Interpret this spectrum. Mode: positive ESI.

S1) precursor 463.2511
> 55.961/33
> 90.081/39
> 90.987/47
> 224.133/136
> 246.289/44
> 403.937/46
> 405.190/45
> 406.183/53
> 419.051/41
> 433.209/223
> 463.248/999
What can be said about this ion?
Tentative composition C30H31N4O+. A better scan would help confirm this. RT 265 s.

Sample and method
Acquired on: Q Exactive
Method: C18 RP-UHPLC, positive mode, Q Exactive
Run type: blank
Data set: ONR HumanStudy
Keywords: Sleep
Accession: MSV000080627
